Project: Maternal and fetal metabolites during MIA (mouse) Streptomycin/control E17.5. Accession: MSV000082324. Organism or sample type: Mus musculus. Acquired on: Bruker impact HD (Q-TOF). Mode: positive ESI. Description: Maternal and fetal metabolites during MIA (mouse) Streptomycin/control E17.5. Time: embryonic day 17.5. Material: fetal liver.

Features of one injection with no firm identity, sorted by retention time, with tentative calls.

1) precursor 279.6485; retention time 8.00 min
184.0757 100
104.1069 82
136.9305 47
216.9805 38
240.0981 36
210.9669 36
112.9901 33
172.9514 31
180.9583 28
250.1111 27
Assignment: No confident match or formula.

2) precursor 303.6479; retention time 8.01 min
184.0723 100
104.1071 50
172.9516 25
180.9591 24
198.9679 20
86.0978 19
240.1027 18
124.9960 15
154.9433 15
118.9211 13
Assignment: Unassigned.

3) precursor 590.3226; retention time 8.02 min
590.3216 100 C30H50NNaO7P+ (precursor)
531.2478 55 C27H41NaO7P+ (loss of C3H9N)
104.1071 29 C5H14NO+
587.3160 18
532.2509 16
587.8188 12
184.0752 7 C12H10NO+
146.9805 7 C2H5NaO4P+
588.3203 5
86.0939 5
Assignment: Probably LPC 22:6, C30H50NO7P, as [M+Na]+. (p = 0.82)

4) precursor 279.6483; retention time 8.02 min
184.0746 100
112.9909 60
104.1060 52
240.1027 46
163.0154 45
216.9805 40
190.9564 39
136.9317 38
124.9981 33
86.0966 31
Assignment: No confident match or formula.

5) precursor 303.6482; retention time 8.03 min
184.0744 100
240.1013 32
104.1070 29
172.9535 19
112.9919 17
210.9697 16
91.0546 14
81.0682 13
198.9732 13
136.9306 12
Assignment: Small ions: 91.0546 C7H7+.

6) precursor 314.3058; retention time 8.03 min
314.3063 100 C19H40NO2+ (precursor)
296.2941 95 C19H38NO+ (loss of H2O)
297.2968 16
149.0582 9
118.0861 8 C5H12NO2+
296.2469 7
184.0740 7
298.3035 5
312.1477 3
122.1486 3
Assignment: Likely formula C19H39NO2 ([M+H]+, ion C19H40NO2+). A better scan would help confirm this. (p = 0.74)

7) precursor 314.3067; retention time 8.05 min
314.3076 100 C19H40NO2+ (precursor)
296.2962 84 C19H38NO+ (loss of H2O)
297.3007 12
149.0580 4
100.0740 4
Assignment: Likely formula C19H39NO2 ([M+H]+, ion C19H40NO2+). A better scan would help confirm this. (p = 0.72)

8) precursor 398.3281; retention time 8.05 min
398.3279 100 C23H44NO4+ (precursor)
85.0282 17 C4H5O2+
339.2545 5 C20H35O4+ (loss of C3H9N)
337.2094 4
352.1574 2
139.1130 2 C9H15O+
149.1340 2
163.1478 2 C12H19+
237.2243 2
300.0460 1
Assignment: Ion formula probably C23H44NO4+. (p = 0.80)

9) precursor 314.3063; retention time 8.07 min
296.2948 100 C19H38NO+ (loss of H2O)
314.3059 92 C19H40NO2+ (precursor)
184.0734 16
297.2987 15
240.0988 14
277.1575 5
118.0889 4
255.1635 4
297.1824 4
86.0962 4
Assignment: Likely formula C19H39NO2 ([M+H]+, ion C19H40NO2+). (p = 0.79)

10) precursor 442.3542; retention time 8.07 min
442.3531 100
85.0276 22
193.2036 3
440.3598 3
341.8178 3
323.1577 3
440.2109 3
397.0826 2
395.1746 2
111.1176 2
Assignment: Small ions: 111.1176 C8H15+.

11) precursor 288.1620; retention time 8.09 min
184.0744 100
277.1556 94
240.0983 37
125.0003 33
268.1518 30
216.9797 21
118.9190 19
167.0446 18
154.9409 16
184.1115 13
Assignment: Not annotated.

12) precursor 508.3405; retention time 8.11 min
508.3423 100 C25H51NO7P+ (precursor)
184.0726 79 C5H15NO4P+
104.1049 20
496.3455 17
125.0001 12 C2H6O4P+
459.2567 7
506.3416 7
140.0668 5
497.3318 5
337.2792 5
Assignment: Probably LPC 17:1, C25H50NO7P, as [M+H]+. (p = 0.74)

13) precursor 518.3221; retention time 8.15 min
518.3232 100 C24H50NNaO7P+ (precursor)
184.0740 93
459.2519 35 C21H41NaO7P+ (loss of C3H9N)
146.9828 33
313.2760 31
515.3191 26
104.1064 14 C5H14NO+
240.1027 11
515.2498 11
460.2603 10
Assignment: Ion formula C24H50NNaO7P+; adduct and structure open. A better scan would help confirm this. (p = 0.98)

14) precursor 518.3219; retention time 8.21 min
518.3218 100 C24H50NNaO7P+ (precursor)
459.2490 58 C21H41NaO7P+ (loss of C3H9N)
515.3149 41
104.1070 38 C5H14NO+
515.8173 21
313.2731 12 C19H37O3+
460.2517 11
146.9814 8 C2H5NaO4P+
516.3177 8
86.0961 7 C5H12N+
Assignment: Probably LPC 16:0, C24H50NO7P, as [M+Na]+. (p = 0.89)

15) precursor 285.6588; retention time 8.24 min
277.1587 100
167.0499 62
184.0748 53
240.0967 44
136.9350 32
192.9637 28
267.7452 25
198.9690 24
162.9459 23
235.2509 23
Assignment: No annotation.

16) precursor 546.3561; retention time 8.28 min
546.3568 100 C28H53NO7P+ (precursor)
184.0741 48
104.1069 16 C5H14NO+
544.3398 7
528.3426 4 C28H51NO6P+ (loss of H2O)
124.9994 3 C2H6O4P+
185.0766 3
86.0957 2
Assignment: A weak lead: LPC 20:3, C28H52NO7P, [M+H]+. (p = 0.55)

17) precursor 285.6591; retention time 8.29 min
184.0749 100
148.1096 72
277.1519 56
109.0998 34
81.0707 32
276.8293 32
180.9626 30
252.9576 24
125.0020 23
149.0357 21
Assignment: Small ions: 81.0707 C6H9+.

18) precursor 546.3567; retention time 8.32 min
546.3561 100 C28H53NO7P+ (precursor)
184.0739 95 C5H15NO4P+
544.3365 48
104.1069 28 C5H14NO+
146.9810 19
485.2610 16
339.2884 13 C21H39O3+
124.9989 11 C2H6O4P+
86.0969 7 C5H12N+
528.3453 5 C28H51NO6P+ (loss of H2O)
Assignment: A weak lead: LPC 20:3, C28H52NO7P, [M+H]+. (p = 0.53)

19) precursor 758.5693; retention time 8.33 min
184.0736 100 C5H15NO4P+
758.5663 25 C42H81NO8P+ (precursor)
185.0778 6
124.9982 4
Assignment: A weak lead: PC 34:2, C42H80NO8P, [M+H]+. (p = 0.54)

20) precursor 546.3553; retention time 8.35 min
546.3564 100 C28H53NO7P+ (precursor)
184.0737 87 C5H15NO4P+
544.3350 53
104.1061 39 C5H14NO+
146.9809 25
125.0010 13 C2H6O4P+
339.2921 12 C21H39O3+
485.2660 8
528.3414 6 C28H51NO6P+ (loss of H2O)
86.0961 5 C5H12N+
Assignment: A weak lead: LPC 20:3, C28H52NO7P, [M+H]+. (p = 0.52)

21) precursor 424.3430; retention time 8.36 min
424.3435 100 C25H46NO4+ (precursor)
85.0283 20 C4H5O2+
144.1015 7 C7H14NO2+
119.0861 1 C9H11+
245.2272 1 C18H29+
97.1008 1 C7H13+
263.2332 1
365.2606 1
184.0727 1
151.1137 1
Assignment: Ion formula C25H46NO4+; adduct and structure open. (p = 1.00)

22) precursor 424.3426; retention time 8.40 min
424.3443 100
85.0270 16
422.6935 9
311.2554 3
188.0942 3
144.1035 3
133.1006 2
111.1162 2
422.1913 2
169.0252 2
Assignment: Ion formula probably C25H46NO4+.

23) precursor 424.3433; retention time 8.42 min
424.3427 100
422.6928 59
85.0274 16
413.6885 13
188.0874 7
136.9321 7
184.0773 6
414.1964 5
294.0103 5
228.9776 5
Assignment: Ion formula C25H46NO4+; adduct and structure open. A better scan would help confirm this.

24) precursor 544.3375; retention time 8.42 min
544.3374 100 C26H52NNaO7P+ (precursor)
485.2640 73 C23H43NaO7P+ (loss of C3H9N)
104.1063 39 C5H14NO+
541.3323 30
184.0736 24
541.8333 20
486.2675 14
339.2901 11 C21H39O3+
146.9821 8 C2H5NaO4P+
475.2123 7
Assignment: Likely formula C26H52NO7P ([M+Na]+, ion C26H52NNaO7P+). (p = 0.96)

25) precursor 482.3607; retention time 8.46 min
482.3616 100 C24H53NO6P+ (precursor)
104.1069 39 C5H14NO+
184.0744 24
480.3426 22
313.2739 14 C19H37O3+
480.3145 14
125.0000 12 C2H6O4P+
339.2889 7 C21H39O3+
98.9836 4 H4O4P+
185.0759 4
Assignment: Probably LPC O-16:0, C24H52NO6P, as [M+H]+. A better scan would help confirm this. (p = 0.71)

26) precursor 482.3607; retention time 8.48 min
482.3607 100 C24H53NO6P+ (precursor)
480.3462 37
313.2757 35
104.1056 35 C5H14NO+
184.0726 27 C5H15NO4P+
125.0005 15 C2H6O4P+
339.2883 9 C21H39O3+
311.2411 5
340.2932 5
314.2844 5 C22H36N+
Assignment: Ion formula C24H53NO6P+; adduct and structure open. Likely class: Glycerophospholipids. (p = 0.98)

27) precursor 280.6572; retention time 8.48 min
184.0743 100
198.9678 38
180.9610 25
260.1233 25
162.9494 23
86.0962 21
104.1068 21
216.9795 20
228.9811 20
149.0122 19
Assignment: Reads as inorganic or metal-containing ion. A better scan would help confirm this. (p = 0.59)

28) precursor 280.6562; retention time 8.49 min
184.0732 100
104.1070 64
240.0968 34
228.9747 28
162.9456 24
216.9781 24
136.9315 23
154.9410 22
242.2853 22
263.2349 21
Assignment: Reads as inorganic or metal-containing ion. A better scan would help confirm this. (p = 0.73)

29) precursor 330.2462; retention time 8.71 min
330.2487 100 C18H36NO2S+ (precursor)
226.2537 25 C15H32N+
284.2421 10 C17H34NS+ (loss of CH2O2)
313.2167 6 C18H33O2S+ (loss of NH3)
241.1977 6 C15H29S+ (loss of C3H7NO2)
149.0613 4
267.2189 4
76.0204 4 C2H6NS+
227.2602 4
233.0391 3
Assignment: Ion formula probably C18H36NO2S+. (p = 0.55)

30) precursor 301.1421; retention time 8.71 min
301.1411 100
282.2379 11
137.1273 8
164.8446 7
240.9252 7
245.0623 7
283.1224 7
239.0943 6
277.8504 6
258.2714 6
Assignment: Ion formula C16H22NaO4+; adduct and structure open. This ion alone may not settle the call.

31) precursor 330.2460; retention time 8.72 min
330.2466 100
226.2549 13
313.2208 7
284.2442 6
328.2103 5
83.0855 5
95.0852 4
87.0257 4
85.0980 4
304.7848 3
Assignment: Neutral losses: NH3 to 313.2208. Small ions: 83.0855 C6H11+.

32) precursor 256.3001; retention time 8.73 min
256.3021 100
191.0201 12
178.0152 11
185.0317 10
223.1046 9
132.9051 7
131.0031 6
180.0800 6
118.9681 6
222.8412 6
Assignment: Ion formula probably C17H38N+.

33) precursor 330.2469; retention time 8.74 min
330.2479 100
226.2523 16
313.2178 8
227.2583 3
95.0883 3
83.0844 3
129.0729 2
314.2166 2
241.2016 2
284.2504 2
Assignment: Small ions: 83.0844 C6H11+. Candidate ion formulas, none certain: C18H36NO2S+ (score 0.31, explains 50%).

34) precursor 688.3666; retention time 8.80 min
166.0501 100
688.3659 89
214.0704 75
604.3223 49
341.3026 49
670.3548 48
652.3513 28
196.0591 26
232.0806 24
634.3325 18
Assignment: Neutral losses: H2O to 670.3548, 3 H2O to 634.3325. Candidate ion formulas, none certain: C37H54NO11+ (score 0.55, explains 85%). The first would be C37H53NO11 as [M+H]+. If C37H54NO11+: peaks explained: 670.3548 C37H52NO10+, 652.3513 C37H50NO9+, 634.3325 C37H48NO8+, 604.3223 C36H46NO7+, 341.3026 C21H41O3+, 232.0806 C9H14NO6+, 214.0704 C9H12NO5+, 196.0591 C9H10NO4+, 166.0501 C8H8NO3+.
